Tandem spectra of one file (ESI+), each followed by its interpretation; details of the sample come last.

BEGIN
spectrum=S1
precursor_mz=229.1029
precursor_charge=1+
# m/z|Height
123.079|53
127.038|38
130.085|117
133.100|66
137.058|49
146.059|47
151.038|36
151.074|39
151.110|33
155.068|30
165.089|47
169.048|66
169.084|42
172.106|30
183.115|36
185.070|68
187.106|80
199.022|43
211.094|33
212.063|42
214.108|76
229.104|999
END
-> Tentative composition C9H18NaO5+. This spectrum alone may not be enough to confirm it. RT 2.2 min.

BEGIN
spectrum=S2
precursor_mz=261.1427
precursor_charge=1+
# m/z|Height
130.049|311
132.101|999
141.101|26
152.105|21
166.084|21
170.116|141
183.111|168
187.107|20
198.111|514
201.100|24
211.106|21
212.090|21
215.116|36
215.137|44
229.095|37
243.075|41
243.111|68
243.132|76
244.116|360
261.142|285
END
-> Precursor loses NH3 to 244.116, C5H7NO3 to 132.101. Main product ions: 244.116 C11H18NO5+, 198.111 C10H16NO3+, 183.111 C9H15N2O2+, 170.116 C9H16NO2+, 132.101 C6H14NO2+, 130.049 C5H8NO3+. [M+H]+ of C11H20N2O5; a weak lead is gamma-Glutamylleucine, CC(C)CC(NC(=O)CCC(N)C(=O)O)C(=O)O or something close to it. Confidence 0.64. RT 2.2 min.
Structure candidates for C11H20N2O5 [M+H]+, most likely first: gamma-Glutamylleucine, CC(C)CC(NC(=O)CCC(N)C(=O)O)C(=O)O (64%); gamma-Glu-Ile, CCC(C)C(NC(=O)CCC(N)C(=O)O)C(=O)O (9%); other (27%)

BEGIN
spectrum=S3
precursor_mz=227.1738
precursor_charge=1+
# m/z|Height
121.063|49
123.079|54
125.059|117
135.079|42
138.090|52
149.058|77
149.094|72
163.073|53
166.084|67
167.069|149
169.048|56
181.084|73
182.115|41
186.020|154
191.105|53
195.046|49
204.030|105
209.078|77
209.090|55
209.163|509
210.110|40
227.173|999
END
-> Precursor loses H2O to 209.163. Peaks explained: 209.163 C12H21N2O+, 149.094 C10H13O+, 125.059 C7H9O2+. Composition C12H23N2O2+; not identified further. RT 2.3 min.

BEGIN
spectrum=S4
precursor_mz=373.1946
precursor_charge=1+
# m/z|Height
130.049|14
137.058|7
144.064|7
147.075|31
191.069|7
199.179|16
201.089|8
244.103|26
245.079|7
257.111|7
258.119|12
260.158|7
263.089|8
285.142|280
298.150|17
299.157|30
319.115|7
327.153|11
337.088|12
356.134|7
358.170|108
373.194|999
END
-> Peaks explained: 299.157 C14H23N2O5+, 285.142 C13H21N2O5+, 199.179 C11H23N2O+, 147.075 C5H11N2O3+. Tentative composition C17H29N2O7+. Confidence 0.51. RT 2.2 min.

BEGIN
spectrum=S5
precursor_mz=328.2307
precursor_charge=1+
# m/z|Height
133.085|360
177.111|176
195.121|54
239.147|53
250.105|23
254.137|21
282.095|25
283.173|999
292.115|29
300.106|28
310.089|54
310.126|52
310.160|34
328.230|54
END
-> Precursor loses C2H7N to 283.173. Fragment formulas: 283.173 C12H27O7+, 239.147 C10H23O6+, 195.121 C8H19O5+, 177.111 C8H17O4+, 133.085 C6H13O3+. Ion C14H34NO7+, likely [M+NH4]+ of C14H30O7; structure open. Likely class: Organooxygen compounds. Confidence 0.78. RT 2.3 min.
Structure candidates for C14H30O7 [M+NH4]+, most likely first: CCOCCOCCOCCOCCOCCOCCO (47%); other (53%)

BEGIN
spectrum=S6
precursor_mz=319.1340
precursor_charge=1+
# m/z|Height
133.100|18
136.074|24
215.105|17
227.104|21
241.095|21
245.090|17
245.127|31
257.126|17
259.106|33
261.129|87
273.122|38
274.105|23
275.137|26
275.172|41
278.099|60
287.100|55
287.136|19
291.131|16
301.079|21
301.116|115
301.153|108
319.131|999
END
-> Likely calcium adduct ion: CaC12H27N2O3S+. Confidence 0.62. RT 2.4 min.

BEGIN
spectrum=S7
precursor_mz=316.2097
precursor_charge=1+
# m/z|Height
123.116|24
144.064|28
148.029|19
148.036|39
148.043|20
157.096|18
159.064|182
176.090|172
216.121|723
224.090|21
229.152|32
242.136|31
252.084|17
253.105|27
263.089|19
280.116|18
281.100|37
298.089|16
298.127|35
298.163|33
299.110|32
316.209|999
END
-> Assigned ions: 216.121 C10H18NO4+, 176.090 C7H14NO4+, 159.064 C7H11O4+. Ion C16H30NO5+, likely [M+H]+ of C16H29NO5; structure open. Confidence 0.84. RT 2.3 min.
Structure candidates for C16H29NO5 [M+H]+, most likely first: COC(=O)CCC(=O)OCCN1C(C)(C)CC(O)CC1(C)C (6%); C=C(CC(=O)OC)OOCCN1C(C)(C)CC(O)CC1(C)C (5%); other (89%)

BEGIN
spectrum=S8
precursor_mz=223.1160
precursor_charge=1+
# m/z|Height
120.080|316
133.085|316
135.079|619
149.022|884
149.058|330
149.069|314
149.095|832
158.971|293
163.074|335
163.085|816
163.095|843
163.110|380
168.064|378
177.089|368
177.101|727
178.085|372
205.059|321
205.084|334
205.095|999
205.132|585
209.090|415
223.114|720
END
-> Precursor loses C2H4O2 to 163.095. By mass alone: 133.085 C6H13O3+, 120.080 C8H10N+. RT 2.3 min.

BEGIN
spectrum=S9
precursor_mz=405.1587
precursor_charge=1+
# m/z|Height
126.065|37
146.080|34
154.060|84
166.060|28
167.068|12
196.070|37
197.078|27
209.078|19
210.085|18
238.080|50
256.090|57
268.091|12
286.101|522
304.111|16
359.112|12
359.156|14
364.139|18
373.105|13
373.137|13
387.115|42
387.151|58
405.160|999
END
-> By mass alone: 154.060 C6H8N3O2+, 146.080 C6H12NO3+, 126.065 C5H8N3O+. Tentative formulas, best first: C15H25N4O9+ 0.64. If right, neutral C15H24N4O9, [M+H]+. RT 2.4 min.

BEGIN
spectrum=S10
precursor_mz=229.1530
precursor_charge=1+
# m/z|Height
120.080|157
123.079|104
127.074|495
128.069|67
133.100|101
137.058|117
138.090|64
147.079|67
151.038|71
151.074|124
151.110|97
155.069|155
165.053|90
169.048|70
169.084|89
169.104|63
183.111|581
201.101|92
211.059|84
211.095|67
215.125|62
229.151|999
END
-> Precursor loses C2H6O to 183.111, C3H9NO2 to 138.090. Ion C11H21N2O3+, likely [M+H]+ of C11H20N2O3; structure open. This scan alone may not settle the call. Confidence 0.70. RT 2.1 min.

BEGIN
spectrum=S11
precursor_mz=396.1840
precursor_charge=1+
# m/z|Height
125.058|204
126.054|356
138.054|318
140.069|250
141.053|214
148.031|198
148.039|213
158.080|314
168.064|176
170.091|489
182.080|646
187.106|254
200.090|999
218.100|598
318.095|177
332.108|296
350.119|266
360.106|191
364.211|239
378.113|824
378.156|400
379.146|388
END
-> Peaks explained: 218.100 C9H16NO5+, 200.090 C9H14NO4+, 182.080 C9H12NO3+, 158.080 C7H12NO3+, 138.054 C7H8NO2+, 126.054 C6H8NO2+. Ion C16H30NO10+, likely [M+H]+ of C16H29NO10; structure open. Confidence 0.82. RT 2.2 min.

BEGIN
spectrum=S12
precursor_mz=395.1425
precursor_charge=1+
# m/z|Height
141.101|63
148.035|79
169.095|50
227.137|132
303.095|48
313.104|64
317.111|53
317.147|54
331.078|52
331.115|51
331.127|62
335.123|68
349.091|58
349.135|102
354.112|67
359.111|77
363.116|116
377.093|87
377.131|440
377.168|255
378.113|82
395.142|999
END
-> Precursor loses H2O to 377.131, CH4O to 363.116, CH2O2 + H2O to 331.127. Tentative composition C18H23N2O8+. Confidence 0.56. RT 2.1 min.

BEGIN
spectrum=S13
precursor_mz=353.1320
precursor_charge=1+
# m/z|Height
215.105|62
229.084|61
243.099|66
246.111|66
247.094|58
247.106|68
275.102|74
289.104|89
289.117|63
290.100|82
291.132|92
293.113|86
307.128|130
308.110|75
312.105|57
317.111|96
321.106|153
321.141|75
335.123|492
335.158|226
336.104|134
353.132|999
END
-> Precursor loses NH3 to 336.104, CH4O to 321.106, 2 H2O to 317.111, CH3NO to 308.110. Tentative composition C16H21N2O7+. This scan alone may not settle the call. RT 2.3 min.

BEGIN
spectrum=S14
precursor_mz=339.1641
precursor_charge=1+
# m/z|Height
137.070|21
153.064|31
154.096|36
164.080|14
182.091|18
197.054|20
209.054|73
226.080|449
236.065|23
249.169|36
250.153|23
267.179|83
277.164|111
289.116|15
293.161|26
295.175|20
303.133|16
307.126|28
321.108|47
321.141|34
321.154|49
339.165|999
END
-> Precursor loses H2O to 321.154. Tentative composition C15H23N4O5+. This scan alone may not settle the call. Confidence 0.80. RT 2.2 min.

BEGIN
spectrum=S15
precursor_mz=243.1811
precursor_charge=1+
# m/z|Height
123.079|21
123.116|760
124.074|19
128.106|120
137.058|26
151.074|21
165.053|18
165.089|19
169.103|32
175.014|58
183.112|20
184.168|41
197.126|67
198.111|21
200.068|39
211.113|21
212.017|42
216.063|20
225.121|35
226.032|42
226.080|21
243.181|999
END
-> By mass alone: 128.106 C7H14NO+, 123.116 C9H15+. RT 2.1 min.

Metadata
Listed for the study as a whole: Synechococcus, environmental samples
MS platform: Orbitrap Fusion
Preparation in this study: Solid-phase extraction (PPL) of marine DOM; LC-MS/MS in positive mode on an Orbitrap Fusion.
Material: algal extract diluted in marine DOM
Method: positive mode MS2, Orbitrap Fusion
Data set: DOM Interlab-LCMS 2021 - lab20
Repository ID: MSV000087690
